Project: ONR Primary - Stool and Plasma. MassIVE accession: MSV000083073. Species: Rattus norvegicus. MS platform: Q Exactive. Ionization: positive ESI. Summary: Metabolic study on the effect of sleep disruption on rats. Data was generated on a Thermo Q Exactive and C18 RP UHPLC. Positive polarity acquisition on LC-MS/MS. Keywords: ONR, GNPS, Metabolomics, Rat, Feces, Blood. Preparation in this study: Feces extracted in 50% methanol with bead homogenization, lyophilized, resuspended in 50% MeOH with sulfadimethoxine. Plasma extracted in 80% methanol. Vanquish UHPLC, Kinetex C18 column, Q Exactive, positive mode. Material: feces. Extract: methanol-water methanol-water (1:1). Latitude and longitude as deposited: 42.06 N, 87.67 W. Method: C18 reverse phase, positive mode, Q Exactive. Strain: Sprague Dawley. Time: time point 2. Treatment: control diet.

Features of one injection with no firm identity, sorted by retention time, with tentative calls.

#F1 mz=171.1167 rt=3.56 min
55.0549 (95, C4H7+), 56.9655 (77), 67.0547 (82, C5H7+), 70.8821 (46), 72.0451 (114), 77.0448 (47), 83.0863 (69, C6H11+ loss of C7H4), 89.0714 (224), 93.0704 (58, C7H9+ loss of C6H6), 107.9508 (49), 125.9612 (130), 128.0623 (61, C10H8+•), 129.0698 (176, C10H9+ loss of C3H6), 130.9667 (91), 143.0855 (389, C11H11+ loss of C2H4), 148.9768 (483), 156.0933 (328, C12H12+•), 171.1167 (999, precursor)
Which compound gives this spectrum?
Composition C13H15+; not identified further. A better scan would help confirm this. Confidence 0.93.

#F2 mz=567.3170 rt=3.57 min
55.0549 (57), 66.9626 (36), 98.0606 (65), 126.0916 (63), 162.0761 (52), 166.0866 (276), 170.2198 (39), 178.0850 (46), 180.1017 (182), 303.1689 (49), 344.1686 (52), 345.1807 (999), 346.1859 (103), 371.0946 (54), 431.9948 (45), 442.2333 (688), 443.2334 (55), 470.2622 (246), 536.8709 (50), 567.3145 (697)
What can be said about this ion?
Candidate ion formulas, none certain: C31H43N4O6+ 0.08. Small ions: 166.0866 C9H12NO2+, 162.0761 C6H12NO4+, 126.0916 C7H12NO+, 98.0606 C5H8NO+.

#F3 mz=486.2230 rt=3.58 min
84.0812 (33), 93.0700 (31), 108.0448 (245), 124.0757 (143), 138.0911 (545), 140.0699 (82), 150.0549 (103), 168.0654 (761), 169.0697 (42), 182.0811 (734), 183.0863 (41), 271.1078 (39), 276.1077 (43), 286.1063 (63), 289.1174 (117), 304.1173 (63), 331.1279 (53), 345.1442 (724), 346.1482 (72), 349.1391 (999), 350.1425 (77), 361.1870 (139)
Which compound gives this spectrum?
Small ions: 168.0654 C8H10NO3+, 138.0911 C8H12NO+, 124.0757 C7H10NO+, 108.0448 C6H6NO+.

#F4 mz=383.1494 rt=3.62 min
104.9619 (43, H2NaO3S+), 133.1012 (36), 147.1165 (32), 157.1015 (35), 159.1163 (51, C12H15+), 215.1803 (171, C16H23+), 283.1667 (999), 284.1706 (134), 285.1823 (88, C17H26NaO2+ loss of H2O4S), 301.1776 (54, C17H26NaO3+ loss of H2O3S), 319.1354 (141), 365.1393 (826, C17H26NaO5S+ loss of H2O), 365.1918 (112), 366.1409 (98), 383.1528 (141, precursor)
Best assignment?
Tentative composition C17H28NaO6S+. Confidence 0.64.

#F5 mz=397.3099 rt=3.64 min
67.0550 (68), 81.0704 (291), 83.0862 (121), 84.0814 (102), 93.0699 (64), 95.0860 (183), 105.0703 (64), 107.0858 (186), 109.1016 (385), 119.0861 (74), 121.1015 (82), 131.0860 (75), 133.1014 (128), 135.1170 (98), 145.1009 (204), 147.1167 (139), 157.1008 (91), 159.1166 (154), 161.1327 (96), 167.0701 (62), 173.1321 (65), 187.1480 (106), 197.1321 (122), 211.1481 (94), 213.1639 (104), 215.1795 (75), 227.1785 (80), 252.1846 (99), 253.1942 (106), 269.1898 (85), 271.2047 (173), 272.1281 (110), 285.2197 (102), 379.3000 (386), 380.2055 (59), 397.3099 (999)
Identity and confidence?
Neutral losses: H2O to 379.3000. Small ions: 173.1321 C13H17+, 161.1327 C12H17+, 159.1166 C12H15+, 157.1008 C12H13+, 147.1167 C11H15+, 145.1009 C11H13+, 135.1170 C10H15+, 133.1014 C10H13+, 131.0860 C10H11+, 121.1015 C9H13+, 119.0861 C9H11+, 109.1016 C8H13+, 107.0858 C8H11+, 105.0703 C8H9+, 95.0860 C7H11+, 93.0699 C7H9+, 84.0814 C5H10N+, 81.0704 C6H9+. Possible markers: 84.0814 (lysine or pipecolate immonium).

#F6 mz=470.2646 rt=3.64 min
55.0551 (68, C4H7+), 83.0862 (136, C6H11+), 108.0809 (32), 124.0758 (37), 126.0915 (132, C7H12NO+), 152.0703 (51, C8H10NO2+), 166.0862 (253, C9H12NO2+), 178.0860 (62, C10H12NO2+), 180.1017 (119, C10H14NO2+), 285.1601 (81, C17H21N2O2+), 301.1542 (102, C17H21N2O3+), 344.1724 (41), 345.1487 (37), 345.1805 (999, C19H25N2O4+), 346.1839 (111), 470.2650 (812, precursor)
Annotation?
Tentative composition C26H36N3O5+. Possibly formed in the source. Confidence 0.84.

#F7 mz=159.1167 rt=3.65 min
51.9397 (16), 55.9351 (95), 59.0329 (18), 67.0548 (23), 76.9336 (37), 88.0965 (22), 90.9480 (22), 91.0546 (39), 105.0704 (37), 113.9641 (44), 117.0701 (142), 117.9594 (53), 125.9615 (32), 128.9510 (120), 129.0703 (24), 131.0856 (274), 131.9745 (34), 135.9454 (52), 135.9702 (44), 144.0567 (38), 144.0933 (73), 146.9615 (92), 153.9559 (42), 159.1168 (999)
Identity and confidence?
Composition C12H15+; not identified further. A better scan would help confirm this.

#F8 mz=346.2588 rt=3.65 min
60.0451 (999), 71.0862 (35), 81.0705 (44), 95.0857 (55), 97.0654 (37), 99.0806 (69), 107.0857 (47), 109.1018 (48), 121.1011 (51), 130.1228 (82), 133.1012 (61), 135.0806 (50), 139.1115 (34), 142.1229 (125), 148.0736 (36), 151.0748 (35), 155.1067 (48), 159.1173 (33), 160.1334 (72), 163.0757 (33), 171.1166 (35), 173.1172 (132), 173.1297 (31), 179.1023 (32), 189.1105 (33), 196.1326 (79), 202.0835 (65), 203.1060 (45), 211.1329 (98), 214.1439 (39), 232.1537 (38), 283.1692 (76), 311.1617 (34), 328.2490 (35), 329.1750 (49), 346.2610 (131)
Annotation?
Small ions: 173.1172 C9H17O3+, 160.1334 C8H18NO2+, 142.1229 C8H16NO+, 135.0806 C9H11O+, 133.1012 C10H13+, 130.1228 C7H16NO+, 121.1011 C9H13+, 99.0806 C6H11O+, 95.0857 C7H11+.

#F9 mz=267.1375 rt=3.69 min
95.0858 (49, C7H11+), 105.0703 (39), 107.0495 (999, C7H7O+), 107.0859 (43, C8H11+), 121.0651 (90, C8H9O+), 131.0859 (32), 133.0648 (339, C9H9O+), 133.1010 (35), 135.0805 (53, C9H11O+), 145.0642 (31), 145.1010 (33), 147.0804 (217, C10H11O+), 153.0542 (42), 157.1009 (30), 159.0803 (148, C11H11O+), 161.0960 (85, C11H13O+), 169.1013 (30), 171.1169 (40, C13H15+ loss of C5H4O2), 173.0962 (80, C12H13O+ loss of C6H6O), 207.1166 (33), 211.1117 (33), 225.1280 (43, C16H17O+ loss of C2H2O), 240.1584 (46), 249.1642 (52), 267.1378 (256, precursor)
Identity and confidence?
C18H19O2+; most likely C18H18O2 as [M+H]+. No structure assigned. Confidence 0.76.
Chance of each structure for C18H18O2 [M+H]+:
  4b,5,6,10b,11,12-hexahydrochrysene-2,8-diol, Oc1ccc2c(c1)CCC1c3ccc(O)cc3CCC21: 0.08
  Oc1ccc2c(c1)CCC1(C2)Cc2ccc(O)cc2C1: 0.05
  Oc1ccc2c(c1)CC1(CC2)Cc2ccc(O)cc2C1: 0.04
  something else: 0.83

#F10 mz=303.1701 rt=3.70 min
55.0550 (195, C4H7+), 81.0704 (180, C6H9+), 83.0861 (283, C6H11+), 93.0703 (119, C7H9+), 95.0859 (146, C7H11+), 107.0860 (192, C8H11+), 108.0811 (338, C7H10N+), 109.1015 (194, C8H13+), 119.0857 (110, C9H11+), 121.1018 (104, C9H13+), 124.0755 (154, C7H10NO+), 126.0914 (513, C7H12NO+), 133.1016 (97, C10H13+), 136.0757 (236, C8H10NO+), 145.1011 (124, C11H13+), 147.1166 (185, C11H15+), 150.0912 (999, C9H12NO+), 157.1016 (95, C12H13+), 159.1170 (130, C12H15+), 161.1318 (122, C12H17+), 169.1012 (90, C13H13+), 171.1167 (139, C13H15+), 173.1323 (125, C13H17+), 175.0754 (91, C11H11O2+), 178.0862 (509, C10H12NO2+), 180.1014 (787, C10H14NO2+), 189.1275 (83, C13H17O+), 233.1646 (118, C14H21N2O+ loss of C3H2O2), 239.1796 (96), 256.2124 (147), 257.1891 (218), 267.1745 (157), 267.2097 (85), 275.1748 (263, C16H23N2O2+ loss of CO), 285.1841 (223), 285.2194 (142)
Annotation?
Composition C17H23N2O3+; not identified further. A better scan would help confirm this. Confidence 0.97.

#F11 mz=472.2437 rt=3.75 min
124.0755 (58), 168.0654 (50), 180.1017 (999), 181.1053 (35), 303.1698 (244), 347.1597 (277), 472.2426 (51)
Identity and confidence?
Candidate ion formulas, none certain: C25H34N3O6+ 0.41. Small ions: 124.0755 C7H10NO+.

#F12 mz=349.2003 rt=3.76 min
81.0703 (111, C6H9+), 93.0703 (75, C7H9+), 95.0858 (124, C7H11+), 105.0701 (74, C8H9+), 107.0859 (135, C8H11+), 109.1014 (57, C8H13+), 131.0852 (74, C10H11+), 133.1014 (83, C10H13+), 135.0806 (63, C9H11O+), 135.1164 (60, C10H15+), 145.1011 (112, C11H13+), 147.0805 (176, C10H11O+), 147.1169 (108, C11H15+), 149.0957 (84, C10H13O+), 161.0965 (62, C11H13O+), 175.1118 (78, C12H15O+), 187.1478 (83, C14H19+), 197.1320 (87, C15H17+), 217.1222 (62, C14H17O2+), 225.1631 (155, C17H21+), 239.1789 (80, C18H23+), 243.1739 (149, C17H23O+), 255.1747 (70, C18H23O+ loss of C2H6O4), 257.1895 (67, C18H25O+ loss of C2H4O4), 261.1480 (75, C16H21O3+ loss of C4H8O2), 267.1747 (102, C19H23O+ loss of CH6O4), 285.1846 (340, C19H25O2+ loss of CH2O2 + H2O), 285.2181 (61), 286.1877 (63), 289.1785 (250), 303.1958 (158, C19H27O3+ loss of CH2O2), 313.1797 (75, C20H25O3+ loss of 2 H2O), 313.2166 (82), 331.1895 (470), 331.2268 (78), 349.1996 (999, precursor)
Which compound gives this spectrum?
C20H29O5+; most likely C20H28O5 as [M+H]+. No structure assigned. Confidence 0.82.

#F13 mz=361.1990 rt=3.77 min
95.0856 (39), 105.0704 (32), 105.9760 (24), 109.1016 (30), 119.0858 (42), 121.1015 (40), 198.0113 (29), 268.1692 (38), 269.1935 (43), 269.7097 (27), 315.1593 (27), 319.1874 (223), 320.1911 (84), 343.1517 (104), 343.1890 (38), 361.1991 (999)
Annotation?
Neutral losses: H2O to 343.1890. Small ions: 121.1015 C9H13+, 119.0858 C9H11+, 109.1016 C8H13+, 105.0704 C8H9+, 95.0856 C7H11+.

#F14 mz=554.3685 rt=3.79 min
59.9462 (44), 72.0451 (372, C3H6NO+), 80.0312 (54), 96.0448 (297, C5H6NO+), 126.0553 (175, C6H8NO2+), 128.9219 (56), 144.0656 (216, C6H10NO3+), 162.0759 (999, C6H12NO4+), 180.1014 (63, C10H14NO2+), 223.0749 (66, C15H11O2+), 379.3917 (67)
Annotation?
C30H52NO8+; most likely C30H51NO8 as [M+H]+. No structure assigned. Confidence 0.89.

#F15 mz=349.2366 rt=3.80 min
60.0452 (242), 81.0704 (338, C6H9+), 93.0703 (375, C7H9+), 95.0859 (398, C7H11+), 105.0701 (415, C8H9+), 107.0857 (422, C8H11+), 109.1014 (160, C8H13+), 119.0855 (262, C9H11+), 121.1011 (235, C9H13+), 131.0857 (278, C10H11+), 133.1011 (332, C10H13+), 135.1167 (233, C10H15+), 145.1011 (379, C11H13+), 147.1165 (557, C11H15+), 149.0961 (163, C10H13O+), 157.1015 (231, C12H13+), 159.1167 (382, C12H15+), 163.1117 (172, C11H15O+), 171.1164 (188, C13H15+), 173.1328 (187, C13H17+), 183.1169 (174, C14H15+), 197.1320 (163), 199.1480 (161, C15H19+), 267.1738 (185, C19H23O+ loss of C2H10O3), 269.1897 (162, C19H25O+ loss of C2H8O3), 271.2047 (172), 277.1945 (156, C21H25+ loss of H8O4), 285.1848 (351, C19H25O2+ loss of C2H8O2), 295.2050 (493, C21H27O+ loss of 3 H2O), 301.2155 (184, C20H29O2+ loss of CH4O2), 303.1958 (307, C19H27O3+ loss of C2H6O), 313.2152 (651), 319.2256 (234), 331.1890 (438), 331.2269 (765, C21H31O3+ loss of H2O), 349.2375 (999, precursor)
Annotation?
[M+H]+ of C21H32O4; a weak lead is Alfadolone, CC12CC(=O)C3C(CCC4CC(O)CCC43C)C1CCC2C(=O)CO or something close to it. Confidence 0.67.
Chance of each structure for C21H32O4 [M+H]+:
  Alfadolone, CC12CC(=O)C3C(CCC4CC(O)CCC43C)C1CCC2C(=O)CO: 0.29
  CC(=O)C1(O)CCC2C3CCC4CC(O)CCC4(C)C3C(=O)CC21C: 0.20
  CC(=O)C1CCC2C3CCC4CC(O)C(O)CC4(C)C3C(=O)CC12C: 0.07
  something else: 0.44

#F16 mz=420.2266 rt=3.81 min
83.0860 (75, C6H11+), 126.0916 (88, C7H12NO+), 235.1232 (38), 295.1436 (999, C18H19N2O2+), 296.1467 (100), 420.2291 (115, precursor)
Which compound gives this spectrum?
Tentative composition C25H30N3O3+. Confidence 0.71.
